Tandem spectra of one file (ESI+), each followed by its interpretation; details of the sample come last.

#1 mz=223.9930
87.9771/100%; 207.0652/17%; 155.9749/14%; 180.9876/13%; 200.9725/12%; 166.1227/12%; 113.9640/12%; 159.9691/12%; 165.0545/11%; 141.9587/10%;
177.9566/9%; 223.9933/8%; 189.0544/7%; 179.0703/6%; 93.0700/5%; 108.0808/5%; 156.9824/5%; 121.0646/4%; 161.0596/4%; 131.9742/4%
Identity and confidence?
Losses from the precursor: HNCO to 180.9876. No confident formula. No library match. Observed at 1.7 min.

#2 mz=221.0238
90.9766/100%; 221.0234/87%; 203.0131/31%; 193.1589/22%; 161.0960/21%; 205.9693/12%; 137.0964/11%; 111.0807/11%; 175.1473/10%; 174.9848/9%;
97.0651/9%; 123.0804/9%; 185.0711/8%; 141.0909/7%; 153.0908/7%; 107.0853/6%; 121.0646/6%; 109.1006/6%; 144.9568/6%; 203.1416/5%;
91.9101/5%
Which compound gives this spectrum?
Losses from the precursor: H2O to 203.0131. No confident formula. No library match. Observed at 1.3 min.

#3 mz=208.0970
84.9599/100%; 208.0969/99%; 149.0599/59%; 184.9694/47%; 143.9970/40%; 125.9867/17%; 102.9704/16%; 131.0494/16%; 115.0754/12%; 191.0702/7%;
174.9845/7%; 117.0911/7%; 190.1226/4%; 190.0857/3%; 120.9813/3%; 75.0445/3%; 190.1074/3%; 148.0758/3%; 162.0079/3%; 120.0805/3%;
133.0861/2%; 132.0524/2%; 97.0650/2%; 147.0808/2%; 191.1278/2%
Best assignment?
Best ion formula, uncertain: C11H14NO3+. Another ion of the same compound would help confirm this. Observed at 1.6 min.

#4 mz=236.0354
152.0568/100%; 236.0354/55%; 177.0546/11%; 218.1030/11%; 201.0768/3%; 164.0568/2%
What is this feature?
Best ion formula, uncertain: C9H11NNaO3S+. Another ion of the same compound would help confirm this. Much of the strong signal is not assigned to this ion. Observed at 1.7 min.

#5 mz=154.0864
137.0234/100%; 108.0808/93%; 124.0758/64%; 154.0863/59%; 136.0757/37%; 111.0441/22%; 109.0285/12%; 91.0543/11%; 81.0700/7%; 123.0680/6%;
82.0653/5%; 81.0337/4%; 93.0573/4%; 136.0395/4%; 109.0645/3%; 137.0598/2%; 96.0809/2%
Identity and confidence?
Composition C8H12NO2+; not identified further. Observed at 1.3 min.
Peak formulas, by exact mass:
- 154.0863 C8H12NO2+ precursor
- 136.0757 C8H10NO+ (H2O lost)
- 124.0758 C7H10NO+ (CH2O lost)
- 111.0441 C6H7O2+ (C2H5N lost)
- 109.0285 C6H5O2+ (C2H7N lost)
- 108.0808 C7H10N+ (CH2O2 lost)
- 91.0543 C7H7+ (CH5NO2 lost)
- 82.0653 C5H8N+ (C3H4O2 lost)
- 81.0700 C6H9+ (C2H3NO2 lost)
- 81.0337 C5H5O+ (C3H7NO lost)

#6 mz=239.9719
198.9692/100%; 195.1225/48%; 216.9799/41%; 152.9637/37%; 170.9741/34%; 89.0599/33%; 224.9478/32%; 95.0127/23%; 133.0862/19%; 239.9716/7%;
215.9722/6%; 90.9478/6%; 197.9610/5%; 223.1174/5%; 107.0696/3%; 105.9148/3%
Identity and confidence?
No confident formula. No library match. Observed at 1.3 min.

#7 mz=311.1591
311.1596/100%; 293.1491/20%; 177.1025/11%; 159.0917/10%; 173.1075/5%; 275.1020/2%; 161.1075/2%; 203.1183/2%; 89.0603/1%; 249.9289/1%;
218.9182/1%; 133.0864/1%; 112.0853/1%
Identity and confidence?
Losses from the precursor: H2O to 293.1491. Candidate ion formulas, none certain: C15H23N2O5+ 0.88. The first would be C15H22N2O5 as [M+H]+. If C15H23N2O5+: fragment formulas: 293.1491 C15H21N2O4+, 203.1183 C12H15N2O+, 177.1025 C10H13N2O+, 173.1075 C11H13N2+, 161.1075 C10H13N2+, 159.0917 C10H11N2+, 133.0864 C6H13O3+, 89.0603 C4H9O2+. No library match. Observed at 1.4 min.

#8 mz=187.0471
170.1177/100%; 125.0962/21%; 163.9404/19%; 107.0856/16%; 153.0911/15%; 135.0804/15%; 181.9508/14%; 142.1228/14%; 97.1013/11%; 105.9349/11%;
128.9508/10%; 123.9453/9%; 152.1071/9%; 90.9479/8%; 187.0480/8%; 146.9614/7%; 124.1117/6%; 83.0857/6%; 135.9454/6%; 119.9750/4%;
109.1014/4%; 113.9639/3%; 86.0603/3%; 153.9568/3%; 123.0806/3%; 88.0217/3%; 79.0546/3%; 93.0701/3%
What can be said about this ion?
No confident formula. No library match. Observed at 1.4 min.

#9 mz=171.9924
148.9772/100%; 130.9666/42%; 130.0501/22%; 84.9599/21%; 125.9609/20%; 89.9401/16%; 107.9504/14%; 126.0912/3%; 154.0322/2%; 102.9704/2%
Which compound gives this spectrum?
Likely inorganic or metal-containing ion. Observed at 1.4 min.

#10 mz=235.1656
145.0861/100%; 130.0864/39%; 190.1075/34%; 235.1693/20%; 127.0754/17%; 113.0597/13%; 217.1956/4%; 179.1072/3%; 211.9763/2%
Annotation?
Losses from the precursor: C2H7N to 190.1075. Candidate ion formulas, none certain: C10H23N2O4+ 0.59. If C10H23N2O4+: fragments: 190.1075 C8H16NO4+, 145.0861 C7H13O3+, 130.0864 C6H12NO2+, 127.0754 C7H11O2+, 113.0597 C6H9O2+. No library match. Observed at 1.6 min.

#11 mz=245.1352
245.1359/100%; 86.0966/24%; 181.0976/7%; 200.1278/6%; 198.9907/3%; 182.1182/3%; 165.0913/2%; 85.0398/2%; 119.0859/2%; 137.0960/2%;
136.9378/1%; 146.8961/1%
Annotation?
Low-mass fragments fit 119.0859 C9H11+. No confident formula. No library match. Observed at 1.8 min.

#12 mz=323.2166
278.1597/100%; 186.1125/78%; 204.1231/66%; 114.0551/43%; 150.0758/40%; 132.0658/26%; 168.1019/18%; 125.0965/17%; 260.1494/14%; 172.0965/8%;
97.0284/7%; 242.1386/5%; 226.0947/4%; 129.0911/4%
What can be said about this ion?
Losses from the precursor: C2H7N to 278.1597. Low-mass fragments fit 132.0658 C5H10NO3+, 114.0551 C5H8NO2+. No confident formula. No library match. Observed at 1.4 min.

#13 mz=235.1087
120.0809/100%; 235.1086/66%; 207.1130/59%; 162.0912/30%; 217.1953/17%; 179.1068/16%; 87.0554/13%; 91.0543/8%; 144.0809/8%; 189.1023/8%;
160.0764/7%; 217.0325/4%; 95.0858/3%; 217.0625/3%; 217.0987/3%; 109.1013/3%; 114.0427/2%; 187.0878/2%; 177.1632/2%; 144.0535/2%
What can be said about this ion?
[M+H]+ of C12H14N2O3; a weak lead is CYCLO(-PHE-SER), O=C1NC(Cc2ccccc2)C(=O)NC1CO or something close to it. Observed at 1.5 min.
Structure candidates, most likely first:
- CYCLO(-PHE-SER), O=C1NC(Cc2ccccc2)C(=O)NC1CO as [M+H]+ 0.60
- Ser-phe, NC(CO)C(=O)NC(Cc1ccccc1)C(=O)O as [M+H-H2O]+ 0.06
- other 0.34
Peak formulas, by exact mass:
- 235.1086 C12H15N2O3+ precursor
- 207.1130 C11H15N2O2+ (CO lost)
- 189.1023 C11H13N2O+ (CH2O2 lost)
- 179.1068 C11H15O2+ (CN2O lost)
- 162.0912 C10H12NO+ (C2H3NO2 lost)
- 160.0764 C10H10NO+ (C2H5NO2 lost)
- 144.0809 C10H10N+ (C2H5NO3 lost)
- 120.0809 C8H10N+ (C4H5NO3 lost)
- 91.0543 C7H7+ (C5H8N2O3 lost)
- 87.0554 C3H7N2O+ (C9H8O2 lost)

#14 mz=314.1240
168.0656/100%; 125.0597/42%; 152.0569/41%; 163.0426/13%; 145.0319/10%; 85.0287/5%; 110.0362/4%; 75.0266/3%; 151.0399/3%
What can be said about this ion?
Losses from the precursor: C6H10O4 to 168.0656. Low-mass fragments fit 85.0287 C4H5O2+. No confident formula. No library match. Observed at 1.4 min.

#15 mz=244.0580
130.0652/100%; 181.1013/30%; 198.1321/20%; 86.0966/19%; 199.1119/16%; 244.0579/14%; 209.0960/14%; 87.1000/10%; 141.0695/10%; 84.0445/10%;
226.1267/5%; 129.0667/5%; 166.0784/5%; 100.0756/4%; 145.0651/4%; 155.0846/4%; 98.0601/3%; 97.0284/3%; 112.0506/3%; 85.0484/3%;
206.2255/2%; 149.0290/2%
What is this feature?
Low-mass fragments fit 130.0652 C9H8N+, 86.0966 C5H12N+, 84.0445 C4H6NO+. Often a marker: 130.0652 (indole methylene), 86.0966 (leucine or isoleucine immonium); isomers are possible. No confident formula. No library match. Observed at 1.7 min.

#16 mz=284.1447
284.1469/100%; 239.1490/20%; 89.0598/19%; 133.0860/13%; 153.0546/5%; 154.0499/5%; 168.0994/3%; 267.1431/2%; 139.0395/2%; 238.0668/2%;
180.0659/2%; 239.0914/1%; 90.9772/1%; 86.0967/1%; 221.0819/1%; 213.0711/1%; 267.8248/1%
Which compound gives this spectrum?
C12H23NNaO5+; most likely C12H23NO5 as [M+Na]+. No structure assigned. Another ion of the same compound would help confirm this. Observed at 1.8 min.
Peak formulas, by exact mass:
- 284.1469 C12H23NNaO5+ precursor
- 168.0994 C7H15NNaO2+ (C5H8O3 lost)
- 154.0499 C7H8NO3+ (C5H15NaO2 lost)
- 153.0546 C8H9O3+ (C4H14NNaO2 lost)
- 139.0395 C7H7O3+ (C5H16NNaO2 lost)
- 133.0860 C6H13O3+ (C6H10NNaO2 lost)
- 89.0598 C4H9O2+ (C8H14NNaO3 lost)
- 86.0967 C5H12N+ (C7H11NaO5 lost)

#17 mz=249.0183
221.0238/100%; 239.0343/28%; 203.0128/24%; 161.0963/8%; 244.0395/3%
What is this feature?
Losses from the precursor: CO to 221.0238, CH2O2 to 203.0128. Candidate ion formulas, none certain: C7H9N2O6S+ 0.36; C9H11Cl2N2O2+ 0.34. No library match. Observed at 1.3 min.

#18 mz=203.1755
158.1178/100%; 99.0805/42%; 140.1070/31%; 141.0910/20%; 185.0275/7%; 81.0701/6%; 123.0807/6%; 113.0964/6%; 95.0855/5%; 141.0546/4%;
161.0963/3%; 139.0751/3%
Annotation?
Best ion formula, uncertain: C10H23N2O2+. Observed at 1.7 min.
Structure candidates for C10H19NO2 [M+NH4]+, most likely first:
- Atagabalin, CC1CC(CN)(CC(=O)O)CC1C 0.20
- other 0.80
Peak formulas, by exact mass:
- 158.1178 C8H16NO2+ (C2H7N lost)
- 140.1070 C8H14NO+ (C2H9NO lost)
- 113.0964 C7H13O+ (C3H10N2O lost)
- 99.0805 C6H11O+ (C4H12N2O lost)
- 95.0855 C7H11+ (C3H12N2O2 lost)
- 81.0701 C6H9+ (C4H14N2O2 lost)

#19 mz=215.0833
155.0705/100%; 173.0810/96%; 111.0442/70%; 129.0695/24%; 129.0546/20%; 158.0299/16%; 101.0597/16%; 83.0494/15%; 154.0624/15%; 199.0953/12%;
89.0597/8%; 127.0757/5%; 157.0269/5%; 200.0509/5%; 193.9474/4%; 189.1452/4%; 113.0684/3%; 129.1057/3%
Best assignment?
Low-mass fragments fit 89.0597 C4H9O2+. No confident formula. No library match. Observed at 1.5 min.

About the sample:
Source: Amycolatopsis
Instrument: Q-Exactive
Preparation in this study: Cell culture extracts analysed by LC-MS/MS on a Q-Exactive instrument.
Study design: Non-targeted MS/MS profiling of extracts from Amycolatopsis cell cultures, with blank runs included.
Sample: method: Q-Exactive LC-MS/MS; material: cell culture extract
Data set: Amycolatopsis Extracts
